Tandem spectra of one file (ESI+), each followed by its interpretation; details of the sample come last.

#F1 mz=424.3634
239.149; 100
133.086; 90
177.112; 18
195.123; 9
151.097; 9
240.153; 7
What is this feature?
Likely Laureth-5, CCCCCCCCCCCCOCCOCCOCCOCCOCCO or a close isomer (C22H46O6, [M+NH4]+). Likely class: Organooxygen compounds. (p = 0.79). It comes off at 470 s.
Peak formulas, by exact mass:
151.097 C6H15O4+
195.123 C8H19O5+
239.149 C10H23O6+
Possible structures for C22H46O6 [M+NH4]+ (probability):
0.44 Laureth-5, CCCCCCCCCCCCOCCOCCOCCOCCOCCO
0.17 CCCCCCCCCCC(C)OCCOCCOCCOCCOCCO
0.04 CCCCCCCCCC(CC)OCCOCCOCCOCCOCCO
0.03 CCCCCCCC(CCCC)OCCOCCOCCOCCOCCO
0.32 not listed

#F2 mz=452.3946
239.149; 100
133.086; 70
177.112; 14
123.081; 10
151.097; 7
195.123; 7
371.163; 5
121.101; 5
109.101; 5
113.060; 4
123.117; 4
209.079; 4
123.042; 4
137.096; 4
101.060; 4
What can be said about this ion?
Likely formula C24H50O6 ([M+NH4]+, ion C24H54NO6+). Likely class: Organooxygen compounds. (p = 0.73). It comes off at 470 s.
Peak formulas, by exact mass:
101.060 C5H9O2+
109.101 C8H13+
113.060 C6H9O2+
121.101 C9H13+
123.081 C8H11O+
123.117 C9H15+
137.096 C9H13O+
151.097 C6H15O4+
195.123 C8H19O5+
239.149 C10H23O6+
Possible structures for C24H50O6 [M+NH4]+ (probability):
0.30 CCCCCCCCCCCCCCOCCOCCOCCOCCOCCO
0.05 CCCCCCCCCCCCC(C)OCCOCCOCCOCCOCCO (in silico)
0.65 not listed

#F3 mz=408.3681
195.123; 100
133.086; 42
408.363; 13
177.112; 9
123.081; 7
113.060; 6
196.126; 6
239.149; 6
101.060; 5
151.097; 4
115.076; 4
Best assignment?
[M+NH4]+ of C22H46O5; a weak lead is 2-[2-[2-(2-tetradecoxyethoxy)ethoxy]ethoxy]ethanol, CCCCCCCCCCCCCCOCCOCCOCCOCCO or something close to it. (p = 0.69). It comes off at 470 s.
Peak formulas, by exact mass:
101.060 C5H9O2+
113.060 C6H9O2+
115.076 C6H11O2+
123.081 C8H11O+
151.097 C6H15O4+
195.123 C8H19O5+
Possible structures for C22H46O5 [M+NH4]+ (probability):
0.69 2-[2-[2-(2-tetradecoxyethoxy)ethoxy]ethoxy]ethanol, CCCCCCCCCCCCCCOCCOCCOCCOCCO
0.31 not listed

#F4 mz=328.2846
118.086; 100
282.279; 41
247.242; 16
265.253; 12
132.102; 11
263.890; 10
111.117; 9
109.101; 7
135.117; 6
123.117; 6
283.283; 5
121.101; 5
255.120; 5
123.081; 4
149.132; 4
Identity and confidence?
Likely Val-C14:0, CCCCCCCCCCCCCC(=O)NC(C(=O)O)C(C)C or a close isomer (C19H37NO3, [M+H]+). (p = 0.70). It comes off at 474 s.
Peak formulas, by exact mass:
109.101 C8H13+
111.117 C8H15+
118.086 C5H12NO2+
121.101 C9H13+
123.081 C8H11O+
123.117 C9H15+
132.102 C6H14NO2+
135.117 C10H15+
149.132 C11H17+
247.242 C18H31+ loss of CH7NO3
265.253 C18H33O+ loss of CH5NO2
282.279 C18H36NO+ loss of CH2O2

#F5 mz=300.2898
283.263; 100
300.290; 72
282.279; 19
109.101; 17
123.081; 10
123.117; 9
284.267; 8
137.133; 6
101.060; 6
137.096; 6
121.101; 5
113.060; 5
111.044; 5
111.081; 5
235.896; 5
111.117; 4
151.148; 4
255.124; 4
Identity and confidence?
Likely formula C18H37NO2 ([M+H]+, ion C18H38NO2+). (p = 0.85). It comes off at 478 s.
Peak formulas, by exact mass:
101.060 C5H9O2+
109.101 C8H13+
111.081 C7H11O+
111.117 C8H15+
113.060 C6H9O2+
121.101 C9H13+
123.081 C8H11O+
123.117 C9H15+
137.096 C9H13O+
137.133 C10H17+
151.148 C11H19+
282.279 C18H36NO+ loss of H2O
283.263 C18H35O2+ loss of NH3
300.290 C18H38NO2+ precursor
Possible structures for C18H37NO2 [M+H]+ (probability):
0.16 Palmitoylethanolamide, CCCCCCCCCCCCCCCC(=O)NCCO
0.84 not listed

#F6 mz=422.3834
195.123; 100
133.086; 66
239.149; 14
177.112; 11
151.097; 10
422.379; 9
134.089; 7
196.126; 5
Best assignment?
Likely formula C23H48O5 ([M+NH4]+, ion C23H52NO5+). Likely class: Organooxygen compounds. (p = 0.85). It comes off at 484 s.
Peak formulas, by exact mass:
151.097 C6H15O4+
195.123 C8H19O5+
Possible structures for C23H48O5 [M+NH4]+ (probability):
0.48 2-[2-[2-(2-pentadecoxyethoxy)ethoxy]ethoxy]ethanol, CCCCCCCCCCCCCCCOCCOCCOCCOCCO
0.52 not listed

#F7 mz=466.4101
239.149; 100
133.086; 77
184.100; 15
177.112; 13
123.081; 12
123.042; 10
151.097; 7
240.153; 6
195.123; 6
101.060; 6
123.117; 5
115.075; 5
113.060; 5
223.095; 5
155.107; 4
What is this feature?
Tentative composition C25H56NO6+. (p = 0.57). It comes off at 485 s.
Peak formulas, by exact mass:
101.060 C5H9O2+
113.060 C6H9O2+
115.075 C6H11O2+
123.081 C8H11O+
123.117 C9H15+
151.097 C6H15O4+
155.107 C9H15O2+
195.123 C8H19O5+
239.149 C10H23O6+
Possible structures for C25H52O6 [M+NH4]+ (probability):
0.22 CCCCCCCCCCCCCCCOCCOCCOCCOCCOCCO
0.03 CCCCCCCCCCCCCC(C)OCCOCCOCCOCCOCCO (in silico)
0.75 not listed

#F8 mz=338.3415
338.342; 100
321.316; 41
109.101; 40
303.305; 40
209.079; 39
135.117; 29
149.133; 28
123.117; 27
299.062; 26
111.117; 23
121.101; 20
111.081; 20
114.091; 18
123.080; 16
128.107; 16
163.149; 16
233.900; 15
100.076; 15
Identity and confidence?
A weak lead: FA 22:1 amide, C22H43NO, [M+H]+. (p = 0.57). It comes off at 485 s.
Peak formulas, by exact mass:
100.076 C5H10NO+
109.101 C8H13+
111.081 C7H11O+
111.117 C8H15+
114.091 C6H12NO+
121.101 C9H13+
123.080 C8H11O+
123.117 C9H15+
128.107 C7H14NO+
135.117 C10H15+
149.133 C11H17+
163.149 C12H19+
303.305 C22H39+ loss of H2O + NH3
321.316 C22H41O+ loss of NH3
338.342 C22H44NO+ precursor

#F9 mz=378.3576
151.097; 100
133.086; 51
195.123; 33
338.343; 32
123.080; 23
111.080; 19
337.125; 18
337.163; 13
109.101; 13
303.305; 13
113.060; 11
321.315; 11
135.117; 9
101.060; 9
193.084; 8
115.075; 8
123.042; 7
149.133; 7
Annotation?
[M+NH4]+ of C21H44O4; a weak lead is 2-[2-(2-pentadecoxyethoxy)ethoxy]ethanol, CCCCCCCCCCCCCCCOCCOCCOCCO or something close to it. (p = 0.53). It comes off at 486 s.
Peak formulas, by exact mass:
101.060 C5H9O2+
109.101 C8H13+
111.080 C7H11O+
113.060 C6H9O2+
115.075 C6H11O2+
123.080 C8H11O+
135.117 C10H15+
149.133 C11H17+
151.097 C6H15O4+
Possible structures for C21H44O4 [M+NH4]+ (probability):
0.53 2-[2-(2-pentadecoxyethoxy)ethoxy]ethanol, CCCCCCCCCCCCCCCOCCOCCOCCO
0.47 not listed

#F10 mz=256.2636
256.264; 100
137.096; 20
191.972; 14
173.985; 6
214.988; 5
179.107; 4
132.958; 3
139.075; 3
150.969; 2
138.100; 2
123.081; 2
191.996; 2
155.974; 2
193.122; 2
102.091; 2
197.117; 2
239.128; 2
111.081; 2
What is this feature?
Tentative composition C16H34NO+. Possibly formed in the source. It comes off at 490 s.

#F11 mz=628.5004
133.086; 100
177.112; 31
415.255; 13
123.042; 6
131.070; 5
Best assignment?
[M+NH4]+ of C32H66O10; a weak lead is CCCCCCCCCCCCCCOCCOCCOCCOCCOCCOCCOCCOCCOCCO or something close to it. Likely class: Organooxygen compounds. (p = 0.51). It comes off at 494 s.
Peak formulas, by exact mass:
131.070 C6H11O3+
133.086 C6H13O3+
177.112 C8H17O4+
415.255 C18H39O10+
Possible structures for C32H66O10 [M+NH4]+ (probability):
0.51 CCCCCCCCCCCCCCOCCOCCOCCOCCOCCOCCOCCOCCOCCO
0.49 not listed

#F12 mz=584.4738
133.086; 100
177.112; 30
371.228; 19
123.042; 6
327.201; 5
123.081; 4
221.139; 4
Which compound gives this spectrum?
Tentative composition C30H66NO9+. (p = 0.66). It comes off at 495 s.
Peak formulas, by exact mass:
123.081 C8H11O+
133.086 C6H13O3+
177.112 C8H17O4+
221.139 C10H21O5+
327.201 C14H31O8+
371.228 C16H35O9+
Possible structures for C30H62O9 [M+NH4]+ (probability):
0.47 CCCCCCCCCCCCCCOCCOCCOCCOCCOCCOCCOCCOCCO
0.53 not listed

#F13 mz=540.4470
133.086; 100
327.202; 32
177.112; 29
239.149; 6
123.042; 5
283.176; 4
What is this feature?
[M+NH4]+ of C28H58O8; a weak lead is CCCCCCCCCCCCCCOCCOCCOCCOCCOCCOCCOCCO or something close to it. Likely class: Organooxygen compounds. (p = 0.51). It comes off at 496 s.
Peak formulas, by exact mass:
239.149 C10H23O6+
283.176 C12H27O7+
327.202 C14H31O8+
Possible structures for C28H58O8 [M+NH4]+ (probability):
0.51 CCCCCCCCCCCCCCOCCOCCOCCOCCOCCOCCOCCO
0.03 CCCCCCCCCCCCC(C)OCCOCCOCCOCCOCCOCCOCCO (in silico)
0.46 not listed

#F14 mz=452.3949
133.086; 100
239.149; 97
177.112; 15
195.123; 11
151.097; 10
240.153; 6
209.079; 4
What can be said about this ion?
Likely formula C24H50O6 ([M+NH4]+, ion C24H54NO6+). Likely class: Organooxygen compounds. (p = 0.75). It comes off at 497 s.
Peak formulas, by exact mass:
151.097 C6H15O4+
195.123 C8H19O5+
239.149 C10H23O6+
Possible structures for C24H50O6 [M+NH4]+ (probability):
0.30 CCCCCCCCCCCCCCOCCOCCOCCOCCOCCO
0.05 CCCCCCCCCCCCC(C)OCCOCCOCCOCCOCCO (in silico)
0.65 not listed

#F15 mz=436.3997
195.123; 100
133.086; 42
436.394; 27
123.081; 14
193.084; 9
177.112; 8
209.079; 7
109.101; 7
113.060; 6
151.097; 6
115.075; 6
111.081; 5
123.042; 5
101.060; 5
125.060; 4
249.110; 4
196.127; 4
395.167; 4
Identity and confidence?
[M+NH4]+ of C24H50O5; a weak lead is 2-[2-[2-(2-hexadecoxyethoxy)ethoxy]ethoxy]ethanol, CCCCCCCCCCCCCCCCOCCOCCOCCOCCO or something close to it. (p = 0.67). It comes off at 499 s.
Peak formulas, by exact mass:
101.060 C5H9O2+
109.101 C8H13+
111.081 C7H11O+
113.060 C6H9O2+
115.075 C6H11O2+
123.081 C8H11O+
125.060 C7H9O2+
151.097 C6H15O4+
195.123 C8H19O5+
Possible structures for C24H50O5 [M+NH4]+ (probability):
0.67 2-[2-[2-(2-hexadecoxyethoxy)ethoxy]ethoxy]ethanol, CCCCCCCCCCCCCCCCOCCOCCOCCOCCO
0.33 not listed

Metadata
Organism: Streptomyces sp. BK038
Instrument: Q Exactive
Preparation in this study: Culture supernatant dried, extracted with methanol:water 1:1; reverse phase C18 LC-MS/MS on Q Exactive, positive electrospray ionization.
Strain: Streptomyces sp. BK038
Extract: methanol-water (1:1)
Material: culture supernatant
Method: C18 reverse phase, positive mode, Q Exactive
Medium: R2A
Data set: Populus trees 153 microbial isolates
Repository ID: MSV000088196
